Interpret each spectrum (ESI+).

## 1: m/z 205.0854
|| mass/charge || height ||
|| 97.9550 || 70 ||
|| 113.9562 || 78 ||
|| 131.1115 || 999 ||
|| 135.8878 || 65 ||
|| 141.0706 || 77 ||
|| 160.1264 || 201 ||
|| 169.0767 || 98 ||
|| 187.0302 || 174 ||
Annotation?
Best ion formula, uncertain: C12H13O3+. A better scan would help confirm this. Observed at 7.7 min.

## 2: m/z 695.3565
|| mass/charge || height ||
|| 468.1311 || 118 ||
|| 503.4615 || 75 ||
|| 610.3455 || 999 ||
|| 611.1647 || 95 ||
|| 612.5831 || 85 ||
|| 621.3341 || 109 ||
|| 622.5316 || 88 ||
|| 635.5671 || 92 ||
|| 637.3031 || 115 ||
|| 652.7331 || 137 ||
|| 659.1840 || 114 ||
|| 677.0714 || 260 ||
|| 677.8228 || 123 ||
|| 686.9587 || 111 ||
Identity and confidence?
Best ion formula, uncertain: C35H57N2O8P2+. This ion alone may not settle the call. (p = 0.59). Observed at 8.2 min.

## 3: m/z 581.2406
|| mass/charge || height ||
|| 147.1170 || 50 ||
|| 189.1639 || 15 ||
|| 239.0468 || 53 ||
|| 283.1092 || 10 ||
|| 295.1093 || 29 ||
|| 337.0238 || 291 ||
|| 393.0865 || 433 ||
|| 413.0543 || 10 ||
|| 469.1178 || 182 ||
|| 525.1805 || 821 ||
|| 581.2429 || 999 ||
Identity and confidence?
Mass differences fit C4H8 to 525.1805. Candidate ion formulas, none certain: C23H42NaO15+ (100% of fragment height). Observed at 8.0 min.

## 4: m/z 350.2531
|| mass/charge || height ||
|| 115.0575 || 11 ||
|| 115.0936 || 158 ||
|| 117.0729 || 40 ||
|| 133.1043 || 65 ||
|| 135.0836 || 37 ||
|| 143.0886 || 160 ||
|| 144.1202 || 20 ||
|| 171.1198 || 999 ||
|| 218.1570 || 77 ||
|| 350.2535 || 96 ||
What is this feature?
Candidate ion formulas, none certain: C21H36NOS+ (82% of fragment height). The first would be C21H35NOS as [M+H]+. Observed at 7.8 min.

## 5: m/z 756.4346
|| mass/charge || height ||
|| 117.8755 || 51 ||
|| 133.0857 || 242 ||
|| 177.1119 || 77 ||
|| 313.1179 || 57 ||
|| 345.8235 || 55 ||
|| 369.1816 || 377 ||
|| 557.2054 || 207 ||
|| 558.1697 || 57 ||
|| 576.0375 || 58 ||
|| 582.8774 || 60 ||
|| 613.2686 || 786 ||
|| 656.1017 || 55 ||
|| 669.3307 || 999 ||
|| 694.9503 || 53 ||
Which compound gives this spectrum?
Candidate ion formulas, none certain: C35H66NO16+ (70% of fragment height). Observed at 8.2 min.

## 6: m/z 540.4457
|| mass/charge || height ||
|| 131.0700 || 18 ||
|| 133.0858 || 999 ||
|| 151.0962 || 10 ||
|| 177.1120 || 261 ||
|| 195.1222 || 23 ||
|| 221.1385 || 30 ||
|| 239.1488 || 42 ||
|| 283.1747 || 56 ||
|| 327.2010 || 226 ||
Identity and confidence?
[M+NH4]+ of C28H58O8; a weak lead is CCCCCCCCCCCCCCOCCOCCOCCOCCOCCOCCOCCO or something close to it. Class: Organooxygen compounds. (p = 0.51). Observed at 8.5 min.
Ranked candidates for C28H58O8 [M+NH4]+: CCCCCCCCCCCCCCOCCOCCOCCOCCOCCOCCOCCO: 0.51; CCCCCCCCCCCCC(C)OCCOCCOCCOCCOCCOCCOCCO (in silico): 0.03; none of these: 0.46

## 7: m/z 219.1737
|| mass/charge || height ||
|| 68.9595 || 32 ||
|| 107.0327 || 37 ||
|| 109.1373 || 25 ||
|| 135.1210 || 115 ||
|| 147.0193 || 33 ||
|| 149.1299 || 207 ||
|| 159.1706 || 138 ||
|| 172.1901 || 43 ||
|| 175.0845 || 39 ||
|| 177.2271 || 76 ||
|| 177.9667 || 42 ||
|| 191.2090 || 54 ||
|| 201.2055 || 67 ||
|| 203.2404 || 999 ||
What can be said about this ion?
Best ion formula, uncertain: C15H23O+. A better scan would help confirm this. Some main peaks are unassigned, so the spectrum may be mixed. Observed at 8.3 min.

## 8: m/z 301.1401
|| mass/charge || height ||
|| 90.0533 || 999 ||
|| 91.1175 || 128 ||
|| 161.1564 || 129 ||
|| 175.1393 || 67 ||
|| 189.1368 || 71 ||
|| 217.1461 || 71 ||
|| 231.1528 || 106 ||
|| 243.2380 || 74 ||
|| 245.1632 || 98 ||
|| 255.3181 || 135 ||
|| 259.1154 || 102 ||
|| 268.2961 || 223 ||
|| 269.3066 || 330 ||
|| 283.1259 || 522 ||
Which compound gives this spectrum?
The ion is C16H22NaO4+. This ion alone may not settle the call. Observed at 7.7 min.

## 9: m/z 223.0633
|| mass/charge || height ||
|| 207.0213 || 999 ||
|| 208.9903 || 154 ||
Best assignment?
Likely siloxane background ion. A better scan would help confirm this. (p = 0.93). Observed at 7.5 min.

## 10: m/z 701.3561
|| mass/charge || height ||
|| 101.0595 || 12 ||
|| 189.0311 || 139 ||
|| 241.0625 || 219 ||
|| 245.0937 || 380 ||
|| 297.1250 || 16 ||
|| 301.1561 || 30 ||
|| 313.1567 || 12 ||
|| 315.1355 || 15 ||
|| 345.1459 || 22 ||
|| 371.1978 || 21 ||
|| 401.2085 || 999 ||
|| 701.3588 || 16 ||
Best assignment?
Best ion formula, uncertain: C35H59O10P2+. (p = 0.75). Observed at 8.5 min.

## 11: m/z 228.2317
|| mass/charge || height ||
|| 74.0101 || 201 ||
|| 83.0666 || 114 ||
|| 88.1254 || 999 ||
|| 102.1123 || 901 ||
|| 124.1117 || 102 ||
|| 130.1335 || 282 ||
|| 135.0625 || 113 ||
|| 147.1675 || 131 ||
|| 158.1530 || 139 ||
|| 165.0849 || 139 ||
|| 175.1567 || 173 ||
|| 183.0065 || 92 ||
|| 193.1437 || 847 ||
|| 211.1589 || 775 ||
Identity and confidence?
Best ion formula, uncertain: C14H30NO+. A better scan would help confirm this. Observed at 8.7 min.

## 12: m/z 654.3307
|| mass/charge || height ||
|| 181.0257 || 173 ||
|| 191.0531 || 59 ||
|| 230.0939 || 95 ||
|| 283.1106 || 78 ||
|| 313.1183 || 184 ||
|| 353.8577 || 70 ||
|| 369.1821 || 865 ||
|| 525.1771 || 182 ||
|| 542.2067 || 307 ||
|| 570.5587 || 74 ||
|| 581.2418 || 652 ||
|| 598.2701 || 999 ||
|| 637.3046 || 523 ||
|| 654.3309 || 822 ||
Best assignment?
Mass differences fit NH3 to 637.3046, C4H8 to 598.2701. Best ion formula, uncertain: C33H54NO8P2+. A better scan would help confirm this. (p = 0.75). Observed at 8.1 min.

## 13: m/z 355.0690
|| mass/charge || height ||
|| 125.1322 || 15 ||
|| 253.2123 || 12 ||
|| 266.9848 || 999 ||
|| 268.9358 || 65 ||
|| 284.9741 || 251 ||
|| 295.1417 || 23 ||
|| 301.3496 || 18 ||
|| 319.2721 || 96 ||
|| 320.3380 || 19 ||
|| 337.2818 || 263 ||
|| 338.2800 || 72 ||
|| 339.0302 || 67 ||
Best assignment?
Likely inorganic or metal-containing ion. (p = 0.80). Observed at 8.6 min.

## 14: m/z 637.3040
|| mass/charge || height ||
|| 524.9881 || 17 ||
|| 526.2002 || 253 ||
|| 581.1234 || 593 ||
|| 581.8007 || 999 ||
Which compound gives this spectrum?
Best ion formula, uncertain: C33H51O8P2+. This ion alone may not settle the call. Some main peaks are unassigned, so the spectrum may be mixed. Observed at 7.8 min.

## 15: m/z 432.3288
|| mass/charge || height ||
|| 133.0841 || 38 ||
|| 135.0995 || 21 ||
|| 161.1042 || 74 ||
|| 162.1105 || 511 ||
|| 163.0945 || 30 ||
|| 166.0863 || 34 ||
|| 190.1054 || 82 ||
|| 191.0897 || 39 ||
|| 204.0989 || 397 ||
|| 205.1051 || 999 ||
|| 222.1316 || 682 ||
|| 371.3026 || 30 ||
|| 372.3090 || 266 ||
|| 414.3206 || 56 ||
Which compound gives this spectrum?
Mass differences fit C2H4O2 to 372.3090. Observed at 8.4 min.

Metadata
Mass spectrometer: LTQ Velos ETD
Run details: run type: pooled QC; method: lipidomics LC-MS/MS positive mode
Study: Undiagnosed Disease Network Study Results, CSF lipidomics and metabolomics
